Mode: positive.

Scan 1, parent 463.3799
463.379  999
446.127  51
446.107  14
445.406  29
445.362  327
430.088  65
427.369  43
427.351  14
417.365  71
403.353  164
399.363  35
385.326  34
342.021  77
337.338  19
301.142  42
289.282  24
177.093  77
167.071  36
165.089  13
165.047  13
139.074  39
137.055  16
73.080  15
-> Composition C29H51O4+; not identified further. This scan alone may not settle the call. RT = 5.1 min

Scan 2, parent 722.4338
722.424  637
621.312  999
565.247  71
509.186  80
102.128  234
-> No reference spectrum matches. Ranked ion formulas (unconfirmed): C35H64NO14+ (score 0.18, explains 96%). Low-mass fragments fit 102.128 C6H16N+. RT = 4.7 min

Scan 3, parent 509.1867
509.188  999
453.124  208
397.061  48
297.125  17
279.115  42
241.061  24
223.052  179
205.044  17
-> Likely metal adduct ion. Confidence 0.66. RT = 4.8 min

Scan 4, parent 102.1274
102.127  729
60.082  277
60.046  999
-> Best ion formula, uncertain: C6H16N+. RT = 5.1 min

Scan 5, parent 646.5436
646.540  601 [C40H72NO5+ precursor]
629.514  146 [C40H69O5+ (NH3 lost)]
611.506  54 [C40H67O4+ (H2O + NH3 lost)]
389.269  999 [C24H37O4+]
371.258  847
353.247  626 [C24H33O2+]
335.236  99 [C24H31O+]
307.241  46 [C23H31+]
271.205  51 [C19H27O+]
253.195  78 [C19H25+]
-> Best ion formula, uncertain: C40H72NO5+. Confidence 0.65. RT = 4.9 min

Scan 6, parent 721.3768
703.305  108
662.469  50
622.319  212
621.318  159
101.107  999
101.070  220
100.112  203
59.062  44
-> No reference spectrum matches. Ranked ion formulas (unconfirmed): C33H57N2O15+ (score 0.12, explains 78%). Low-mass fragments fit 101.107 C5H13N2+, 101.070 C4H9N2O+, 100.112 C6H14N+. RT = 4.7 min

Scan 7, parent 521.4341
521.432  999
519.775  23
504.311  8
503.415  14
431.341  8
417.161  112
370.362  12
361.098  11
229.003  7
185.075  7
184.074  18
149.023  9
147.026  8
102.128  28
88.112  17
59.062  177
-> Best ion formula, uncertain: C31H57N2O4+. This scan alone may not settle the call. RT = 5.0 min

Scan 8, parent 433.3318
433.331  999 [C27H45O4+ precursor]
416.226  39
416.206  15
307.196  28
307.189  15 [C18H27O4+ (C9H18 lost)]
293.185  22
293.170  14
289.186  53
289.169  14
275.167  84
149.022  343 [C8H5O3+]
141.164  60 [C10H21+]
135.078  15
127.148  49 [C9H19+]
119.087  15
99.115  15
85.101  126 [C6H13+]
71.086  108 [C5H11+]
57.072  41
-> Ion C27H45O4+, likely [M+H]+ of C27H44O4; structure open. This scan alone may not settle the call. Confidence 0.92. RT = 5.1 min.
Chance of each structure for C27H44O4 [M+H]+: 2-O-decyl 1-O-nonyl benzene-1,2-dicarboxylate, CCCCCCCCCCOC(=O)c1ccccc1C(=O)OCCCCCCCCC, p=0.13 | other, p=0.87

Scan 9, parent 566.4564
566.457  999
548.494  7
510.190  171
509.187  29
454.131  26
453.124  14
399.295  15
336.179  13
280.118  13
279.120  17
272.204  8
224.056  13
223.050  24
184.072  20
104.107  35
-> Best ion formula, uncertain: C30H65NO6P+. RT = 4.7 min

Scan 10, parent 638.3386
638.338  101 [C33H54NO7P2+ precursor]
623.322  53
623.135  77
622.954  58
622.753  74
622.364  68
621.311  999 [C33H51O7P2+ (NH3 lost)]
565.248  392 [C29H43O7P2+ (C4H11N lost)]
509.185  273 [C25H35O7P2+ (C8H19N lost)]
453.123  123 [C21H27O7P2+ (C12H27N lost)]
397.061  45 [C17H19O7P2+]
335.177  151
279.114  96
271.205  105 [C19H27O+]
223.051  65 [C11H12O3P+]
215.143  53 [C15H19O+]
-> Best ion formula, uncertain: C33H54NO7P2+. Confidence 0.59. RT = 4.8 min.
Chance of each structure for C33H50O7P2 [M+NH4]+: CC(C)(C)c1ccc(OP2OCC3(CO2)COP(=O)(Oc2ccc(C(C)(C)C)cc2C(C)(C)C)OC3)c(C(C)(C)C)c1, p=0.39 | other, p=0.61

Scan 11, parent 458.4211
458.422  999 [C27H56NO4+ precursor]
441.396  5 [C27H53O4+ (NH3 lost)]
440.401  7
325.309  127 [C21H41O2+ (C6H15NO2 lost)]
174.147  106 [C9H20NO2+]
156.137  23 [C9H18NO+]
98.097  7 [C6H12N+]
-> Best ion formula, uncertain: C27H56NO4+. This scan alone may not settle the call. Confidence 0.69. RT = 5.0 min

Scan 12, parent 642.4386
642.439  527 [C37H61N3O4P+ precursor]
625.476  46
625.413  999 [C37H58N2O4P+ (NH3 lost)]
625.324  156
601.440  47
505.360  84
385.308  61
105.069  75 [C8H9+]
-> Best ion formula, uncertain: C37H61N3O4P+. This scan alone may not settle the call. Confidence 0.61. RT = 5.1 min

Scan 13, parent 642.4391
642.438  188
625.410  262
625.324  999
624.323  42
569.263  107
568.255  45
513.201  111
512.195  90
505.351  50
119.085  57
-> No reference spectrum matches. No formula scored well. Precursor loses NH3 to 625.410. Low-mass fragments fit 119.085 C9H11+. RT = 4.7 min

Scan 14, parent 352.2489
352.250  630 [C20H34NO4+ precursor]
279.098  71
149.022  41 [C8H5O3+]
74.097  999 [C4H12N+]
73.874  55
-> Composition C20H34NO4+; not identified further. This scan alone may not settle the call. Confidence 0.95. RT = 5.1 min

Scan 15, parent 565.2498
565.250  999 [C29H43O7P2+ precursor]
509.187  715 [C25H35O7P2+ (C4H8 lost)]
453.124  212 [C21H27O7P2+ (C8H16 lost)]
397.062  44 [C17H19O7P2+ (C12H24 lost)]
335.177  71
279.115  116
271.204  53 [C19H27O+]
223.052  148 [C11H12O3P+]
215.143  33 [C15H19O+]
-> Best ion formula, uncertain: C29H43O7P2+. Confidence 0.58. RT = 4.8 min

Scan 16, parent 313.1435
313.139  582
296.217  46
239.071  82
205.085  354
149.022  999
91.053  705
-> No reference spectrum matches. Ranked ion formulas (unconfirmed): C19H21O4+ (score 0.74, explains 67%). If right, neutral C19H20O4, [M+H]+. Assuming C19H21O4+: fragment formulas: 239.071 C15H11O3+, 205.085 C12H13O3+, 149.022 C8H5O3+, 91.053 C7H7+. RT = 5.0 min

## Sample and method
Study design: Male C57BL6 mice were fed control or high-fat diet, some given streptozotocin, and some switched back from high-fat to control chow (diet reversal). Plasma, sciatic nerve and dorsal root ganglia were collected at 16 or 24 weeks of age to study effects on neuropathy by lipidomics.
Run type: pooled QC
Dataset: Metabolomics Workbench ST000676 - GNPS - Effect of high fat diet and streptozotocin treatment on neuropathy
